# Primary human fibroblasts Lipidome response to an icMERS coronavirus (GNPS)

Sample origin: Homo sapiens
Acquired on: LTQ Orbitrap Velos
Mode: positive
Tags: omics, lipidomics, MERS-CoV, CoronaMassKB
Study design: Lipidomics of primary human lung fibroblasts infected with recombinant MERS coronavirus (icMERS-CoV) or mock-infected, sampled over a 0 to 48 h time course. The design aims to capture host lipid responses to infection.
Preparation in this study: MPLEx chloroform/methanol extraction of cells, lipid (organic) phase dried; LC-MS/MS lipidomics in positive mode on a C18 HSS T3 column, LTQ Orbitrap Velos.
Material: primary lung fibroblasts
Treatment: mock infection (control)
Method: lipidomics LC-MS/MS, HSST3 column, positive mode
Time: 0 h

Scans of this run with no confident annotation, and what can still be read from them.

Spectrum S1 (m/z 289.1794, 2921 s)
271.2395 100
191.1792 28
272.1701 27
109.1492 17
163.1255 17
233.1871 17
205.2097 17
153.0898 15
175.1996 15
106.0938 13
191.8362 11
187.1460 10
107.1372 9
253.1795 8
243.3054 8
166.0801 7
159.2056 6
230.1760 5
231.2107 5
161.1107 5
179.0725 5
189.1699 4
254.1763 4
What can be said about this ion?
Tentative composition C18H25O3+. Some main peaks are unassigned, so the spectrum may be mixed.

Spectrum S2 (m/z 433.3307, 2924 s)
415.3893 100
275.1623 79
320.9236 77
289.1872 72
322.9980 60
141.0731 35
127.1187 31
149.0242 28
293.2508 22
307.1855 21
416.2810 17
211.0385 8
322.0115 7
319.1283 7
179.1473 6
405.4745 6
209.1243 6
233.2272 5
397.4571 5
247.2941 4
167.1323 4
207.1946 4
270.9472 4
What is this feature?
Tentative composition C27H45O4+. Some main peaks are unassigned, so the spectrum may be mixed.

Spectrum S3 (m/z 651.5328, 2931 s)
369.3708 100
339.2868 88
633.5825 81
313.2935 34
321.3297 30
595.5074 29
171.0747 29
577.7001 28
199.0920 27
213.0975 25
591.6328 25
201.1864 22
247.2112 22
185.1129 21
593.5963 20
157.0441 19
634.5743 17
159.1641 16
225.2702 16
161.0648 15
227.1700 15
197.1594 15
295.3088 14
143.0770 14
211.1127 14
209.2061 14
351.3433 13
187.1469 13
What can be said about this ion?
Tentative composition C43H71O4+. A better scan would help confirm this.

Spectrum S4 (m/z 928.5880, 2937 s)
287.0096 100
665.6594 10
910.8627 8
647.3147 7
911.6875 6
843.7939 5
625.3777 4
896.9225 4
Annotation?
A weak lead: PI 40:6, C49H83O13P, [M+NH4]+. A better scan would help confirm this.
Peak assignments: 665.6594 C47H85O+; 647.3147 C31H52O12P+; 287.0096 C14H8O5P+

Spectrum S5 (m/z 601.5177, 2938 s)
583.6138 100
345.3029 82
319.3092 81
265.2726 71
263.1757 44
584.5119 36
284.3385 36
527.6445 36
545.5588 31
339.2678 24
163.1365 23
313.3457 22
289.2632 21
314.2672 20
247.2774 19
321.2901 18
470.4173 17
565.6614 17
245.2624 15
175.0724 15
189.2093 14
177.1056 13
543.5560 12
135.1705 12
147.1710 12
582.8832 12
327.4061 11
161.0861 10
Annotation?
Tentative composition C39H69O4+. A better scan would help confirm this.

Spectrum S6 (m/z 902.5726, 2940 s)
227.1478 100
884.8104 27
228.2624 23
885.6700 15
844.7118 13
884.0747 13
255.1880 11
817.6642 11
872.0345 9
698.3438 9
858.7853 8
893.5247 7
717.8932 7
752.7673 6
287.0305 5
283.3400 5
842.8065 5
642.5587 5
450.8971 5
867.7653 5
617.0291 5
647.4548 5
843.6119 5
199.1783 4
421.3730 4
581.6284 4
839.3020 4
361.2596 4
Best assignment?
Tentative composition C47H85NO13P+. This ion alone may not settle the call. Some main peaks are unassigned, so the spectrum may be mixed.

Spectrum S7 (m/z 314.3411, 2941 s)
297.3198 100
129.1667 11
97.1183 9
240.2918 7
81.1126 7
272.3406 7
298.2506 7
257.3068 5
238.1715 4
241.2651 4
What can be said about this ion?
Tentative composition C20H44NO+. Some main peaks are unassigned, so the spectrum may be mixed.

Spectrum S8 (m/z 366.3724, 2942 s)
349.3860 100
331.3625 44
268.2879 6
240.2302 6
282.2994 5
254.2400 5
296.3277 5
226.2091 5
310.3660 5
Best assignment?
The ion is C24H48NO+. A better scan would help confirm this. Some main peaks are unassigned, so the spectrum may be mixed.

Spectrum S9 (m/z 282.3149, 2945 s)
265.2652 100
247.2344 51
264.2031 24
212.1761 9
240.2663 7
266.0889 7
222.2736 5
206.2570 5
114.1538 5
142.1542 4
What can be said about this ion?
Tentative composition C19H40N+. Some main peaks are unassigned, so the spectrum may be mixed.

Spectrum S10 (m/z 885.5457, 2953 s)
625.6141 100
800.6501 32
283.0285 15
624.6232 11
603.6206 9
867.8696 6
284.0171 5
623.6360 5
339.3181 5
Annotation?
Tentative composition C47H82O13P+. This ion alone may not settle the call. Some main peaks are unassigned, so the spectrum may be mixed.

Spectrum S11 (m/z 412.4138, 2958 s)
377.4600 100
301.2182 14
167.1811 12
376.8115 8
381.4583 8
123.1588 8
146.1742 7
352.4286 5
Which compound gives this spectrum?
Tentative composition C26H54NO2+. A better scan would help confirm this. Some main peaks are unassigned, so the spectrum may be mixed.

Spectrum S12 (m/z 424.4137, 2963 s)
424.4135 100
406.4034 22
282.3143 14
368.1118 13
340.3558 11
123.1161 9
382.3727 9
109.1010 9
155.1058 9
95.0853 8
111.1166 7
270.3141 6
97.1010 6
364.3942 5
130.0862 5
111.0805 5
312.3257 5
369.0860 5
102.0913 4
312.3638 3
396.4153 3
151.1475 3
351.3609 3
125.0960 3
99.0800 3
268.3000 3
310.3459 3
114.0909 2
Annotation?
The ion is C27H54NO2+. A better scan would help confirm this.
Peak assignments: 424.4135 C27H54NO2+ (precursor); 406.4034 C27H52NO+ loss of H2O; 364.3942 C25H50N+ loss of C2H4O2; 351.3609 C24H47O+ loss of C3H7NO; 340.3558 C22H46NO+ loss of C5H8O; 312.3638 C21H46N+ loss of C6H8O2; 312.3257 C20H42NO+ loss of C7H12O; 310.3459 C21H44N+ loss of C6H10O2; 282.3143 C19H40N+ loss of C8H14O2; 270.3141 C18H40N+ loss of C9H14O2; 268.3000 C18H38N+ loss of C9H16O2; 155.1058 C9H15O2+; 151.1475 C11H19+; 130.0862 C6H12NO2+; 125.0960 C8H13O+; 123.1161 C9H15+; 114.0909 C6H12NO+; 111.1166 C8H15+; 111.0805 C7H11O+; 109.1010 C8H13+; 102.0913 C5H12NO+; 99.0800 C6H11O+; 97.1010 C7H13+; 95.0853 C7H11+

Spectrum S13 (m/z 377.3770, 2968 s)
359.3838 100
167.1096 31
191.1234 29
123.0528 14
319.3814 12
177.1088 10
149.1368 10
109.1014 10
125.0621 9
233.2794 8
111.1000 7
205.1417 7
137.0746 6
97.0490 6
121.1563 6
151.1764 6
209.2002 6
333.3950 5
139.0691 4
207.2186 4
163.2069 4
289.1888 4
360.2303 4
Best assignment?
Tentative composition C26H49O+. A better scan would help confirm this. Some main peaks are unassigned, so the spectrum may be mixed.

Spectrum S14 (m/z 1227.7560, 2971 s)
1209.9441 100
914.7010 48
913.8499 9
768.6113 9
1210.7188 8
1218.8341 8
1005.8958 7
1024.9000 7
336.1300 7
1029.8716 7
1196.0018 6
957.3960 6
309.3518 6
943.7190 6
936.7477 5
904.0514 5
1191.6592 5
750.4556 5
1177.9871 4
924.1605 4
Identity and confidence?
Tentative composition C60H111N2O23+. This ion alone may not settle the call. Some main peaks are unassigned, so the spectrum may be mixed.

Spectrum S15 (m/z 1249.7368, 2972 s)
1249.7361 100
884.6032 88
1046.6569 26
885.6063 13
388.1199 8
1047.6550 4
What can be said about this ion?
[M+Na]+ of C60H110N2O23; a weak lead is CCCCCCCCCCCCCC=CC(O)C(COC1OC(CO)C(OC2OC(CO)C(OC3OC(CO)C(O)C(O)C3NC(C)=O)C(OC3OC(CO)C(O)C(O)C3O)C2O)C(O)C1O)NC(=O)CCCCCCCCCCCCCCC or something close to it. Class: Sphingolipids.
Peak assignments: 1249.7361 C60H110N2NaO23+ (precursor); 1046.6569 C52H97NNaO18+; 388.1199 C14H23NNaO10+

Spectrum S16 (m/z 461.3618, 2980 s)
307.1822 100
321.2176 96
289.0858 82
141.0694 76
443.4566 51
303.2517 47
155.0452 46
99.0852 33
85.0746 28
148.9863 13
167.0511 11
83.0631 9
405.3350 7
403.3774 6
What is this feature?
The ion is C29H49O4+. A better scan would help confirm this. Some main peaks are unassigned, so the spectrum may be mixed.

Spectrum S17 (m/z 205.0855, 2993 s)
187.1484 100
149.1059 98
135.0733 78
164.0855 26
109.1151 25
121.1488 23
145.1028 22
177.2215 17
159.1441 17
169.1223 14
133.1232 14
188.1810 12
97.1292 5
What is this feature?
The ion is C12H13O3+. A better scan would help confirm this. Some main peaks are unassigned, so the spectrum may be mixed.

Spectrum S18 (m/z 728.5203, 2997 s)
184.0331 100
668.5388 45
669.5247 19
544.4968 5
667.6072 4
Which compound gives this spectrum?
Tentative composition C40H75NO8P+. A better scan would help confirm this.

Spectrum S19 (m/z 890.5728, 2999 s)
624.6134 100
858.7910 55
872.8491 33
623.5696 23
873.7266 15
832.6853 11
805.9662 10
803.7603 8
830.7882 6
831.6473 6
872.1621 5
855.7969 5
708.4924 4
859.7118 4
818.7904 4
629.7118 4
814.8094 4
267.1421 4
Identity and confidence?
Tentative composition C46H85NO13P+.
